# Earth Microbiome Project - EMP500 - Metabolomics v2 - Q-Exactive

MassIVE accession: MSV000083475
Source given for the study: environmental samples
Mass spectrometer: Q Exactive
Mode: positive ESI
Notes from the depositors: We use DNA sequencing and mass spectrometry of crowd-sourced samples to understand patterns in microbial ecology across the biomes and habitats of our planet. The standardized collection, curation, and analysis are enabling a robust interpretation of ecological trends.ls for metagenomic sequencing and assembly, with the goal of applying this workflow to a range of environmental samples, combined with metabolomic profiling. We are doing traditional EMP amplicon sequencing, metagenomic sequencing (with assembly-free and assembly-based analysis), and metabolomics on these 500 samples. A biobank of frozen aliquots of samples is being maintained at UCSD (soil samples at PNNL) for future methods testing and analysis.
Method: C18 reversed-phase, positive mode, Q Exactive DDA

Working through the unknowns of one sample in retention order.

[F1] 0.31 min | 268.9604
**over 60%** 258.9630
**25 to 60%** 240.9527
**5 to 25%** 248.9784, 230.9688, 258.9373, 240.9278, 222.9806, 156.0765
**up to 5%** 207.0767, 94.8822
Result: Likely inorganic or metal-containing ion. Confidence 0.80.

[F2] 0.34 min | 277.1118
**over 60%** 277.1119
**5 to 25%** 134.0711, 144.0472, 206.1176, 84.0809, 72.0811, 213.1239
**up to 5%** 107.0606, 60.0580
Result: Fragments with one fitting formula: 134.0711 C7H8N3+, 107.0606 C6H7N2+, 84.0809 C5H10N+, 72.0811 C4H10N+. Possible markers: 84.0809 (lysine or pipecolate immonium). No confident formula. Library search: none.

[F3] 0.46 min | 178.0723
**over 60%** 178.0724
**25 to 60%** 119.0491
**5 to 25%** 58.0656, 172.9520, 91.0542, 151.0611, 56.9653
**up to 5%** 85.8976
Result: Precursor loses HCN to 151.0611. The ion is C7H8N5O+. This ion alone may not settle the call.

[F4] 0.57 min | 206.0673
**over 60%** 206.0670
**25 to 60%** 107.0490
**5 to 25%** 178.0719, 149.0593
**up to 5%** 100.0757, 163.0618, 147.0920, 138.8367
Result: Precursor loses CO to 178.0719, HNCO to 163.0618. Tentative composition C8H8N5O2+. This ion alone may not settle the call. Confidence 0.83.

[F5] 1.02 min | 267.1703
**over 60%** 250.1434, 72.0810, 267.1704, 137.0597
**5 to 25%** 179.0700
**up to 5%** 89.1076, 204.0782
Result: Precursor loses NH3 to 250.1434. Fragment formulas: 250.1434 C14H20NO3+, 179.0700 C10H11O3+, 137.0597 C8H9O2+, 89.1076 C4H13N2+, 72.0810 C4H10N+. Tentatively COc1cc(CCC(=O)NCCCCN)ccc1O (C14H22N2O3, [M+H]+). Confidence 0.69.
Ranked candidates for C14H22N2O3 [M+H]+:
COc1cc(CCC(=O)NCCCCN)ccc1O, p=69%
none of these, p=31%

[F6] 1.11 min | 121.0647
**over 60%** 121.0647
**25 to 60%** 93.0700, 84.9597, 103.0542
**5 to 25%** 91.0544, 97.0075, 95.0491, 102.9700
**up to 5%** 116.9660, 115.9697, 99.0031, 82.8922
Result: Precursor loses H2O to 103.0542, CO to 93.0700, CH2O to 91.0544. The ion is C8H9O+. A better scan would help confirm this. Confidence 0.98.

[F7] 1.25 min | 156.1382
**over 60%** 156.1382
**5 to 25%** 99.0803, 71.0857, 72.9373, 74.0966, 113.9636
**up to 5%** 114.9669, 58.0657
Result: Tentative composition C9H18NO+. Confidence 0.89.
Ranked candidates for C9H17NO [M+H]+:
N-cyclopropylhexanamide, CCCCCC(=O)NC1CC1, p=9%
N-cyclopropyl-3-methylpentanamide, CCC(C)CC(=O)NC1CC1, p=3%
none of these, p=88%

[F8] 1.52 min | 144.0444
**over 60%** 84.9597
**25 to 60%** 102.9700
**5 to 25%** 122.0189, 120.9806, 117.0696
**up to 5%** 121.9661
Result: Tentative composition C9H6NO+. A better scan would help confirm this. Some main peaks are unassigned, so the spectrum may be mixed.

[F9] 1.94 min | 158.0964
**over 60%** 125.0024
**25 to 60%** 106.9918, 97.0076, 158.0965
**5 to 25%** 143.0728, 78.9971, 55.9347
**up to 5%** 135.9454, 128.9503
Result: The ion is C11H12N+. A better scan would help confirm this. Some main peaks are unassigned, so the spectrum may be mixed.

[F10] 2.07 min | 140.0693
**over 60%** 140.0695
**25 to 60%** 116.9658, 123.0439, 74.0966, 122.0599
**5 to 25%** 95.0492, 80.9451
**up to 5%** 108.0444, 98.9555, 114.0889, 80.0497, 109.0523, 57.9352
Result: Fragments with one fitting formula: 123.0439 C7H7O2+, 122.0599 C7H8NO+, 108.0444 C6H6NO+, 95.0492 C6H7O+, 80.0497 C5H6N+. No confident formula. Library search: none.

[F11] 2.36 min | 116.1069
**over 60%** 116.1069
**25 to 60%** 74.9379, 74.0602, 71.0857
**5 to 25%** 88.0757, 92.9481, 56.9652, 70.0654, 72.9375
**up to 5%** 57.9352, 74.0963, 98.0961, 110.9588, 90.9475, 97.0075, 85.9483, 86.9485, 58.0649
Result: Precursor loses C2H4 to 88.0757, C3H6 to 74.0602, CH3NO to 71.0857, C2H6O to 70.0654. Peaks explained: 74.0602 C3H8NO+, 71.0857 C5H11+. The ion is C6H14NO+. Class: Fatty Acyls. Confidence 1.00.

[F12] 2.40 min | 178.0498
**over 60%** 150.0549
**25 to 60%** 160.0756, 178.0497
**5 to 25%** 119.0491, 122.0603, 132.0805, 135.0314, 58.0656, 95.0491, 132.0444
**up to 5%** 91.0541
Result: Precursor loses CO to 150.0549. Peaks explained: 150.0549 C8H8NO2+, 119.0491 C8H7O+. C9H8NO3+; most likely C9H7NO3 as [M+H]+. No structure assigned. Confidence 0.84.

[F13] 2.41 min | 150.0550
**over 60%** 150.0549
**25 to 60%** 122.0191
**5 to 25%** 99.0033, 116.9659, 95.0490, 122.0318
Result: Tentative composition C8H8NO2+.

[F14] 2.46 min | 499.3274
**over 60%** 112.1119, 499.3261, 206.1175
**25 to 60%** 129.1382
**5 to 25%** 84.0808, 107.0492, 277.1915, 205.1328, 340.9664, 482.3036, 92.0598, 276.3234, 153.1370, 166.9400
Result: Fragments: 277.1915 C16H25N2O2+, 206.1175 C12H16NO2+, 129.1382 C7H17N2+, 112.1119 C7H14N+, 107.0492 C7H7O+, 84.0808 C5H10N+. Tentatively O=C(CCc1ccccc1O)NCCCNCCCCNCCCNC(=O)CCc1ccccc1O or a related isomer (C28H42N4O4, [M+H]+). Confidence 0.51.
Ranked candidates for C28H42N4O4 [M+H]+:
O=C(CCc1ccccc1O)NCCCNCCCCNCCCNC(=O)CCc1ccccc1O, p=17%
NCCCNCCCCN(CCCNC(=O)CCc1ccc(O)cc1)C(=O)CCc1ccc(O)cc1 (in silico), p=7%
O=C(CCc1ccc(O)cc1)NCCCNCCCCNCCCNC(=O)CCc1ccc(O)cc1, p=4%
none of these, p=72%

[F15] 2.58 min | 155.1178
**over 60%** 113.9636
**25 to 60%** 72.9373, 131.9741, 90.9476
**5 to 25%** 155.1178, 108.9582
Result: The ion is C8H15N2O+. A better scan would help confirm this. Some main peaks are unassigned, so the spectrum may be mixed.
